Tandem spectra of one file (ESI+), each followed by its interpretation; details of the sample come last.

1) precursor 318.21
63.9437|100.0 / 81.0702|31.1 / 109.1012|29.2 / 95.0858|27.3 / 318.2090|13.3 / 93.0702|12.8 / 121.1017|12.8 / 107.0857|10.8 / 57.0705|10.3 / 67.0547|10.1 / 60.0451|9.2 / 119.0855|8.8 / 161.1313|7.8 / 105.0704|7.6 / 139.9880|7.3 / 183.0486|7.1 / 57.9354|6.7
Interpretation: Fragments with one fitting formula: 109.1012 C8H13+, 107.0857 C8H11+, 105.0704 C8H9+, 95.0858 C7H11+, 93.0702 C7H9+, 81.0702 C6H9+, 67.0547 C5H7+, 60.0451 C2H6NO+, 57.0705 C4H9+. No formula scored well. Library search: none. tR 360 s.

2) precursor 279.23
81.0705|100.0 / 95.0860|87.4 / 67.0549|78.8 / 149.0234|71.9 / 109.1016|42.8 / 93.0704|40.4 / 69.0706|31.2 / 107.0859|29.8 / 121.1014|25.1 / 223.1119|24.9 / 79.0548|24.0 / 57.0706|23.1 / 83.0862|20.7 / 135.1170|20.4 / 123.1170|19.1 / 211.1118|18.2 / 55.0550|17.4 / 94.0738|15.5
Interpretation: Fragments with one fitting formula: 83.0862 C6H11+, 79.0548 C6H7+, 69.0706 C5H9+, 67.0549 C5H7+, 57.0706 C4H9+. No formula scored well. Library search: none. tR 364 s.

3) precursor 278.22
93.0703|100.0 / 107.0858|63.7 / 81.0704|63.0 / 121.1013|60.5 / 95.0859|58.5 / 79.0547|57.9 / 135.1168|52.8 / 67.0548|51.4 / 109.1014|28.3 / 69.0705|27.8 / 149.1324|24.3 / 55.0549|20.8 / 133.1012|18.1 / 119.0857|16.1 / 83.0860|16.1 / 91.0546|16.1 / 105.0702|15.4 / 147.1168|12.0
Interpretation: Best ion formula, uncertain: C18H29O2+. What was isolated is the M+1 isotope of that ion. tR 370 s.

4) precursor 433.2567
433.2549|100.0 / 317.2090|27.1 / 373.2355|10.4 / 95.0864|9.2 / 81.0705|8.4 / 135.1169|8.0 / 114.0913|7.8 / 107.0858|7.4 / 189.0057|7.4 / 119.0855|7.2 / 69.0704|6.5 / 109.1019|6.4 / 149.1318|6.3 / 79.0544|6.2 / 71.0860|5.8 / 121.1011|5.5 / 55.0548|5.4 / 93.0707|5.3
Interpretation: Fragments with one fitting formula: 135.1169 C10H15+, 119.0855 C9H11+, 114.0913 C6H12NO+, 109.1019 C8H13+, 107.0858 C8H11+, 95.0864 C7H11+, 93.0707 C7H9+, 81.0705 C6H9+, 79.0544 C6H7+, 71.0860 C5H11+, 69.0704 C5H9+, 55.0548 C4H7+. No formula scored well. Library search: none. tR 365 s.

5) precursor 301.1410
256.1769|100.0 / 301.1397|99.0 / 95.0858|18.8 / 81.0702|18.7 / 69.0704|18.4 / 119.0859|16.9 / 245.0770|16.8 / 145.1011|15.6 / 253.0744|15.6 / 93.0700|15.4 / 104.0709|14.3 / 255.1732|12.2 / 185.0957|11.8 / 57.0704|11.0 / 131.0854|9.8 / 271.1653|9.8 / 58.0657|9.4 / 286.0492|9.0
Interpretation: Fragments with one fitting formula: 145.1011 C11H13+, 131.0854 C10H11+, 119.0859 C9H11+, 104.0709 C4H10NO2+, 95.0858 C7H11+, 93.0700 C7H9+, 81.0702 C6H9+, 69.0704 C5H9+, 58.0657 C3H8N+, 57.0704 C4H9+. No formula scored well. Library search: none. tR 361 s.

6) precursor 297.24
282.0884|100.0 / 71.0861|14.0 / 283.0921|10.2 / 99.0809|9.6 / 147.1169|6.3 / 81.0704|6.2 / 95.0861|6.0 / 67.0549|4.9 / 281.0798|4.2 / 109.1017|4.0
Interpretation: Fragments with one fitting formula: 95.0861 C7H11+, 81.0704 C6H9+, 71.0861 C5H11+. No formula scored well. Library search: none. tR 366 s.

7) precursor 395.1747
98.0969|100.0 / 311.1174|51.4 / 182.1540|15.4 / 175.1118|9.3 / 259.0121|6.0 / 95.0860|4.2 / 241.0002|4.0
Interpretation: Fragments with one fitting formula: 98.0969 C6H12N+. No formula scored well. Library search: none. tR 364 s.

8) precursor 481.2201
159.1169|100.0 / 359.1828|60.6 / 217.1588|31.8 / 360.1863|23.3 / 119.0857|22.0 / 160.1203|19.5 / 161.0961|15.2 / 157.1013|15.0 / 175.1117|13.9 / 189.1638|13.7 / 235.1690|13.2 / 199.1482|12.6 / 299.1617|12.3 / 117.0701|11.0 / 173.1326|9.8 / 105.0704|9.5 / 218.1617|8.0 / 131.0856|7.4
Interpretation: Fragments with one fitting formula: 173.1326 C13H17+, 159.1169 C12H15+, 157.1013 C12H13+, 131.0856 C10H11+, 119.0857 C9H11+, 117.0701 C9H9+, 105.0704 C8H9+. No formula scored well. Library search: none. tR 360 s.

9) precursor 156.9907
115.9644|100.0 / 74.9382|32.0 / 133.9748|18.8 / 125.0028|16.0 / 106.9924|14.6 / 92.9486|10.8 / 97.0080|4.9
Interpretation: Likely inorganic or metal-containing ion. This scan alone may not settle the call. tR 364 s.

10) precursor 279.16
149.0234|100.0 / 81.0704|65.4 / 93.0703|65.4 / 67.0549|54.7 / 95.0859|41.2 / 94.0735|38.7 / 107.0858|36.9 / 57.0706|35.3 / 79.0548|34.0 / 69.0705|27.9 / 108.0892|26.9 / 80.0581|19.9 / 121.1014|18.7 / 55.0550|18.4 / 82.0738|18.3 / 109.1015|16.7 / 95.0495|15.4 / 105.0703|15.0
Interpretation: Fragments with one fitting formula: 109.1015 C8H13+, 107.0858 C8H11+, 105.0703 C8H9+, 95.0859 C7H11+, 95.0495 C6H7O+, 93.0703 C7H9+, 81.0704 C6H9+, 79.0548 C6H7+, 69.0705 C5H9+, 67.0549 C5H7+, 57.0706 C4H9+, 55.0550 C4H7+. No formula scored well. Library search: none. tR 362 s.

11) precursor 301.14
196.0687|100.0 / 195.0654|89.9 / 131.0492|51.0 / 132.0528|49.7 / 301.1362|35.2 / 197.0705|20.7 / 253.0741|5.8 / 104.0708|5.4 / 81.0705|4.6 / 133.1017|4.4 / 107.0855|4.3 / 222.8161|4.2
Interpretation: Fragments with one fitting formula: 104.0708 C4H10NO2+. No formula scored well. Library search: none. tR 365 s.

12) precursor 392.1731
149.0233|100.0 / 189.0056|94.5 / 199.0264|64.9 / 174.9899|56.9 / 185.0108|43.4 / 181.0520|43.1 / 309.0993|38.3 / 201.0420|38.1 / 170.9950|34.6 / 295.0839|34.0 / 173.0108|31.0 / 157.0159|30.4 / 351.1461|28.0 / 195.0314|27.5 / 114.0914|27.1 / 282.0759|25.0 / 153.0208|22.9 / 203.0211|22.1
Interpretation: Likely metal adduct ion. tR 362 s.

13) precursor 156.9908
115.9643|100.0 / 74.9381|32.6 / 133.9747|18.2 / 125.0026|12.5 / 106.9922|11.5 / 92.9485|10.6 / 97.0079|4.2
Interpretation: Likely inorganic or metal-containing ion. This scan alone may not settle the call. tR 368 s.

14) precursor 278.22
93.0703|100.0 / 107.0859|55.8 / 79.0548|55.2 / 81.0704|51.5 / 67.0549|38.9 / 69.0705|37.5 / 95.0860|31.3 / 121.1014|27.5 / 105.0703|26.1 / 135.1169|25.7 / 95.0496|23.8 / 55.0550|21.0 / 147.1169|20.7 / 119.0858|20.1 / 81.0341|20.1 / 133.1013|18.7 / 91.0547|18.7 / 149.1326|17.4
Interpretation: Best ion formula, uncertain: C18H29O2+. What was isolated is the M+1 isotope of that ion. tR 362 s.

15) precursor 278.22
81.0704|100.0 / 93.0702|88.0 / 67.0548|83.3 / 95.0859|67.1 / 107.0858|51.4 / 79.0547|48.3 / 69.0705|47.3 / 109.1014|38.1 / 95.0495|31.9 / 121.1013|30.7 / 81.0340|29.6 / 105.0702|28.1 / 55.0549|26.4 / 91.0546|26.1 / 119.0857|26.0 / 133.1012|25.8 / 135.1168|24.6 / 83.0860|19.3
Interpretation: Best ion formula, uncertain: C18H29O2+. What was isolated is the M+1 isotope of that ion. tR 359 s.

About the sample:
Sample origin: Euphorbiaceae
Mass spectrometer: Q-Exactive Plus
Preparation in this study: Crude EtOAc extracts of plant material; LC-MS/MS on Q-Exactive Plus, data-dependent MS2, positive ionisation.
Sample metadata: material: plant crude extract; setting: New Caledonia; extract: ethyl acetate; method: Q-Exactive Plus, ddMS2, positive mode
Data set: New Caledonian Euphorbiaceae part2
